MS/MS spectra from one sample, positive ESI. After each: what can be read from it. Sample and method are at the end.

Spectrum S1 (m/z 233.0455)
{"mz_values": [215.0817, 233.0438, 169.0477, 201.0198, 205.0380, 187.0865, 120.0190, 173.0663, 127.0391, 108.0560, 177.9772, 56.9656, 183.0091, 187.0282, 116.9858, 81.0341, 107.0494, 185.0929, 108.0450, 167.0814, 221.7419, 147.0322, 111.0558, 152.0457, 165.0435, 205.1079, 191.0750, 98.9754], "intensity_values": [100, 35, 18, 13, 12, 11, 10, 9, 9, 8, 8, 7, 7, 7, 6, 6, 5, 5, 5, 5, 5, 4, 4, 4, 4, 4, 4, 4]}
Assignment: Precursor loses CH4O to 201.0198. Small ions: 127.0391 C6H7O3+, 108.0560 C5H6N3+, 107.0494 C7H7O+, 81.0341 C5H5O+. Formula: undetermined. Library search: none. Elutes at 0.3 min.

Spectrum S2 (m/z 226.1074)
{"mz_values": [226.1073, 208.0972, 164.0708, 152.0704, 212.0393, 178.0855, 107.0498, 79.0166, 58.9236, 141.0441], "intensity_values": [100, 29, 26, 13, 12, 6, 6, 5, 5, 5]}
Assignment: Ion C11H16NO4+, likely [M+H]+ of C11H15NO4; structure open. Confidence 0.84. Elutes at 0.5 min.
Assigned peaks: 226.1073: C11H16NO4+ precursor; 208.0972: C11H14NO3+; 164.0708: C9H10NO2+; 152.0704: C8H10NO2+; 107.0498: C7H7O+
Structure candidates for C11H15NO4 [M+H]+, most likely first: 0.14 N-[4-(2,3-dihydroxypropoxy)phenyl]acetamide, CC(=O)Nc1ccc(OCC(O)CO)cc1; 0.86 none of these

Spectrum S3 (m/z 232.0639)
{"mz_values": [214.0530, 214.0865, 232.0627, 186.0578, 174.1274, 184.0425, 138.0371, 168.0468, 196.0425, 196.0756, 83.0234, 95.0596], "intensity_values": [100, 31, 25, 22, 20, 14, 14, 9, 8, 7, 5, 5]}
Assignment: Precursor loses H2O to 214.0530, CH2O2 to 186.0578. Formula: undetermined. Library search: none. Elutes at 1.2 min.

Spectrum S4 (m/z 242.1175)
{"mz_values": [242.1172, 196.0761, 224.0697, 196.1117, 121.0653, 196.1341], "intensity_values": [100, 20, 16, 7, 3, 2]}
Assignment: Ion C15H16NO2+, likely [M+H]+ of C15H15NO2; structure open. Confidence 0.89. Elutes at 2.0 min.
Assigned peaks: 242.1172: C15H16NO2+ precursor; 196.1117: C14H14N+; 196.0761: C13H10NO+; 121.0653: C8H9O+

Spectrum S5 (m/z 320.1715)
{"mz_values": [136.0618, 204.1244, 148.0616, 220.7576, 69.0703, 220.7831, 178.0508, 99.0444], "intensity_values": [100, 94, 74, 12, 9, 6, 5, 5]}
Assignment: Ion C15H22N5O3+, likely [M+H]+ of C15H21N5O3; structure open. Confidence 0.99. Elutes at 2.3 min.
Assigned peaks: 204.1244: C10H14N5+; 178.0508: C9H8NO3+; 148.0616: C6H6N5+; 136.0618: C5H6N5+; 99.0444: C5H7O2+; 69.0703: C5H9+
Structure candidates for C15H21N5O3 [M+H]+, most likely first: 0.30 CC(C)=CCNc1ncnc2c1ncn2C1CC(O)C(CO)O1; 0.04 5  -Deoxy-deoxyzeatin riboside, CC(C)=CCNc1ncnc2c1ncn2C1OC(C)C(O)C1O; 0.66 none of these

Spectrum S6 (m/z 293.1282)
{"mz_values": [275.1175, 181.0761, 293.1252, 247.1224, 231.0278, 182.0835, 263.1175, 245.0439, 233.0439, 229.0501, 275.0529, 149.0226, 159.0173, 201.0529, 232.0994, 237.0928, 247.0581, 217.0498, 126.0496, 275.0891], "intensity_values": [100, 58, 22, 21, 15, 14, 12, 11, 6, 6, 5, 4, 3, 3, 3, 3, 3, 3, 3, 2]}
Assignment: The ion is C18H17N2O2+. Elutes at 2.4 min.

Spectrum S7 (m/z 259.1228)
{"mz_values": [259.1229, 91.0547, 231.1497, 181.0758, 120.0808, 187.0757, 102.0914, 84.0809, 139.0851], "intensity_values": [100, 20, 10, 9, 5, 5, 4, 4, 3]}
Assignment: Tentative composition C18H15N2+. Confidence 0.51. Elutes at 2.9 min.
Assigned peaks: 259.1229: C18H15N2+ precursor; 181.0758: C12H9N2+; 120.0808: C8H10N+; 91.0547: C7H7+

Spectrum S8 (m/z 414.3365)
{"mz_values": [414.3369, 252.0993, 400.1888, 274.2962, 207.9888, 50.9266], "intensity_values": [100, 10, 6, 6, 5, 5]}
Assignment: Tentative composition C27H44NO2+. Elutes at 3.0 min.

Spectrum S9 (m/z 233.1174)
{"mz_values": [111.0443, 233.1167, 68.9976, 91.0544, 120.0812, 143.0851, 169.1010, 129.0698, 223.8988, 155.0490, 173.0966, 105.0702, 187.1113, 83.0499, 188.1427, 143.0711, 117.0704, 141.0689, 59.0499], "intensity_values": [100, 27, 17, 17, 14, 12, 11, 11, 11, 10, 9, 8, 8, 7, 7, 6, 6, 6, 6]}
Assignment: Precursor loses CH2O2 + H2O to 169.1010. Formula candidates: C14H17O3+ 0.91. Assuming C14H17O3+: fragment formulas: 187.1113 C13H15O+, 173.0966 C12H13O+, 169.1010 C13H13+, 155.0490 C11H7O+, 143.0851 C11H11+, 143.0711 C7H11O3+, 129.0698 C10H9+, 117.0704 C9H9+, 111.0443 C6H7O2+, 105.0702 C8H9+, 91.0544 C7H7+, 83.0499 C5H7O+, 68.9976 C3HO2+, 59.0499 C3H7O+. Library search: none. Elutes at 3.1 min.

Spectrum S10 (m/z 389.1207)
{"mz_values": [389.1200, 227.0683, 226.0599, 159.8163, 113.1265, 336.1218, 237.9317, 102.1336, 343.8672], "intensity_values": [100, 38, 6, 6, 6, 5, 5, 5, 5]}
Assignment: Tentative composition C18H22NaO8+. Confidence 0.71. Elutes at 3.2 min.
Assigned peaks: 389.1200: C18H22NaO8+ precursor; 336.1218: C17H20O7+•; 227.0683: C12H12NaO3+; 226.0599: C12H11NaO3+•
Structure candidates for C18H22O8 [M+Na]+, most likely first: 0.11 Cc1c(C)c2ccc(OC3OC(CO)C(O)C(O)C3O)c(C)c2oc1=O; 0.04 CCc1cc(=O)oc2c(C)c(OC3OC(CO)C(O)C(O)C3O)ccc12; 0.03 EiM07-15922, Cc1cc(OC2OC(CO)C(O)C(O)C2O)c2c(C)c(C)c(=O)oc2c1; 0.82 none of these

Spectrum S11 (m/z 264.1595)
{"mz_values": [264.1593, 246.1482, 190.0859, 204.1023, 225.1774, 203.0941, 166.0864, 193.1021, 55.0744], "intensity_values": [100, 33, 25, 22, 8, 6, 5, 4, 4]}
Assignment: Ion C15H22NO3+, likely [M+H]+ of C15H21NO3; structure open. Confidence 0.77. Elutes at 3.6 min.
Assigned peaks: 264.1593: C15H22NO3+ precursor; 204.1023: C12H14NO2+; 203.0941: C12H13NO2+•; 193.1021: C15H13+; 190.0859: C11H12NO2+; 166.0864: C9H12NO2+
Structure candidates for C15H21NO3 [M+H]+, most likely first: 0.07 CC1(C)CC2C(O)c3cncc(O)c3C(C)(O)C2C1; 0.07 Rhodocorane D, CC1=C(N)C(=O)C2(C(=O)C1=O)C(C)CCC2C(C)C; 0.86 none of these

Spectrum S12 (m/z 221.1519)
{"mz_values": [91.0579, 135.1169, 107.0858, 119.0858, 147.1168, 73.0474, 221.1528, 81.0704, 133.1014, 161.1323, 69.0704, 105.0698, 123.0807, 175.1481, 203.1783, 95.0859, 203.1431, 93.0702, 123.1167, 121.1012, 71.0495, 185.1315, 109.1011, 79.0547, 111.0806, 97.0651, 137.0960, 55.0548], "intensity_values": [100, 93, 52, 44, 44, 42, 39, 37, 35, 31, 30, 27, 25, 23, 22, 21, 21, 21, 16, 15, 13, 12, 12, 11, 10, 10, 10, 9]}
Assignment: Tentative composition C12H22NaO2+. This spectrum alone may not be enough to confirm it. Confidence 0.67. Elutes at 3.7 min.
Assigned peaks: 221.1528: C12H22NaO2+ precursor; 161.1323: C12H17+; 147.1168: C11H15+; 137.0960: C9H13O+; 135.1169: C10H15+; 133.1014: C10H13+; 123.1167: C9H15+; 123.0807: C8H11O+; 121.1012: C9H13+; 119.0858: C9H11+; 111.0806: C7H11O+; 109.1011: C8H13+; 107.0858: C8H11+; 105.0698: C8H9+; 97.0651: C6H9O+; 95.0859: C7H11+; 93.0702: C7H9+; 81.0704: C6H9+; 79.0547: C6H7+; 71.0495: C4H7O+; 69.0704: C5H9+; 55.0548: C4H7+

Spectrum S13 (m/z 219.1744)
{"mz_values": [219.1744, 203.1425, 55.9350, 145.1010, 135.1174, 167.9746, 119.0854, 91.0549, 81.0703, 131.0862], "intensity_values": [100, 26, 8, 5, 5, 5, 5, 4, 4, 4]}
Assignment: The ion is C15H23O+. Elutes at 3.9 min.

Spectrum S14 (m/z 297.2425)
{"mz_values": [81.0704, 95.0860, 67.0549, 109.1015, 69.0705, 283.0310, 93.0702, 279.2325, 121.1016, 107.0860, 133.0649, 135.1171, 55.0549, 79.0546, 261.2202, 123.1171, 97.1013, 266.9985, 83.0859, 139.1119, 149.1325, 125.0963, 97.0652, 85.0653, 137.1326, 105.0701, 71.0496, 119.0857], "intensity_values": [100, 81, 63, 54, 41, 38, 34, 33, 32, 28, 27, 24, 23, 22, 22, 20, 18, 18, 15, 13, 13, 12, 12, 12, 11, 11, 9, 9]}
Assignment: A weak lead: FA 18:1;O2, C18H34O4, [M+H-H2O]+. Confidence 0.54. Elutes at 4.0 min.
Assigned peaks: 279.2325: C18H31O2+; 149.1325: C11H17+; 139.1119: C9H15O+; 137.1326: C10H17+; 135.1171: C10H15+; 133.0649: C9H9O+; 125.0963: C8H13O+; 123.1171: C9H15+; 121.1016: C9H13+; 119.0857: C9H11+; 109.1015: C8H13+; 107.0860: C8H11+; 105.0701: C8H9+; 97.1013: C7H13+; 97.0652: C6H9O+; 95.0860: C7H11+; 93.0702: C7H9+; 85.0653: C5H9O+; 83.0859: C6H11+; 81.0704: C6H9+; 79.0546: C6H7+; 71.0496: C4H7O+; 69.0705: C5H9+; 67.0549: C5H7+; 55.0549: C4H7+

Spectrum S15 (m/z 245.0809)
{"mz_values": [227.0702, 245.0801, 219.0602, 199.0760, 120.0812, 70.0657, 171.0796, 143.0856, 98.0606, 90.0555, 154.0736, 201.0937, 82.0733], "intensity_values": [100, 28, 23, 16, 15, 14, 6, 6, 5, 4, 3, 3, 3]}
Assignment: Precursor loses H2O to 227.0702, CH2O2 to 199.0760. Small ions: 143.0856 C11H11+, 70.0657 C4H8N+. Formula: undetermined. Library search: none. Elutes at 4.1 min.

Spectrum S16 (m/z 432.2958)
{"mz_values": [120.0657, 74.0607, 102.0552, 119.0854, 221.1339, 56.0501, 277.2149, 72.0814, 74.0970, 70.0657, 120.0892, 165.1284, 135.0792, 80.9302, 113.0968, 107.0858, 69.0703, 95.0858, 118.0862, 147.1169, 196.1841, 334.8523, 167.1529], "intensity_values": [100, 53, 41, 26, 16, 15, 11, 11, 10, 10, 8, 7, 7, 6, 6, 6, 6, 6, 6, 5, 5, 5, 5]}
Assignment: Ion C22H42NO7+, likely [M+H]+ of C22H41NO7; structure open. Likely class: Carboxylic acids and derivatives. This scan alone may not settle the call. Confidence 0.89. Elutes at 4.2 min.
Assigned peaks: 221.1339: C17H17+; 165.1284: C11H17O+; 147.1169: C11H15+; 120.0657: C4H10NO3+; 119.0854: C9H11+; 118.0862: C5H12NO2+; 113.0968: C7H13O+; 107.0858: C8H11+; 102.0552: C4H8NO2+; 95.0858: C7H11+; 74.0970: C4H12N+; 74.0607: C3H8NO+; 72.0814: C4H10N+; 70.0657: C4H8N+; 69.0703: C5H9+; 56.0501: C3H6N+

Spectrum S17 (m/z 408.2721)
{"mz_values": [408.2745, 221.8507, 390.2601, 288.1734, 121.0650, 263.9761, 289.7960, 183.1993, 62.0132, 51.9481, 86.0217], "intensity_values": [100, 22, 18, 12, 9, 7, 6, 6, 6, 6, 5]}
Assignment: The ion is C21H39NNaO5+. This ion alone may not settle the call. Elutes at 4.2 min.

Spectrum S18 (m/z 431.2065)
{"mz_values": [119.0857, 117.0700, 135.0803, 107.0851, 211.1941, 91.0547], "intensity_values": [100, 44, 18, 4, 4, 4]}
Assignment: Tentative composition C24H31O7+. Confidence 0.63. Elutes at 4.3 min.
Assigned peaks: 135.0803: C9H11O+; 119.0857: C9H11+; 117.0700: C9H9+; 107.0851: C8H11+

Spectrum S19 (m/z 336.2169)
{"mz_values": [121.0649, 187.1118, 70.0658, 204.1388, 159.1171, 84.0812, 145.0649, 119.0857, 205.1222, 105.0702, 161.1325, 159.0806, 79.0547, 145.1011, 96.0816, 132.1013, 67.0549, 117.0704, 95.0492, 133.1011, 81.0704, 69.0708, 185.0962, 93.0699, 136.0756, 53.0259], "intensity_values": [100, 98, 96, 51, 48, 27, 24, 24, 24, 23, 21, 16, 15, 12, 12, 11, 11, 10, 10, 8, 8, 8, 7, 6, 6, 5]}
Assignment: Ion C19H30NO4+, likely [M+H]+ of C19H29NO4; structure open. Confidence 0.79. Elutes at 4.5 min.
Assigned peaks: 205.1222: C13H17O2+; 204.1388: C13H18NO+; 187.1118: C13H15O+; 161.1325: C12H17+; 159.1171: C12H15+; 159.0806: C11H11O+; 145.1011: C11H13+; 145.0649: C10H9O+; 136.0756: C8H10NO+; 133.1011: C10H13+; 132.1013: C6H14NO2+; 121.0649: C8H9O+; 119.0857: C9H11+; 117.0704: C9H9+; 105.0702: C8H9+; 96.0816: C6H10N+; 95.0492: C6H7O+; 93.0699: C7H9+; 84.0812: C5H10N+; 81.0704: C6H9+; 79.0547: C6H7+; 70.0658: C4H8N+; 69.0708: C5H9+; 67.0549: C5H7+

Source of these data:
Listed for the study as a whole: Botrytis cinerea, Bacillus subtilis
MS platform: Q Exactive HF
Sample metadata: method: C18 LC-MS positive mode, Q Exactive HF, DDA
Study: Botrytis-Bacillus - Interaction
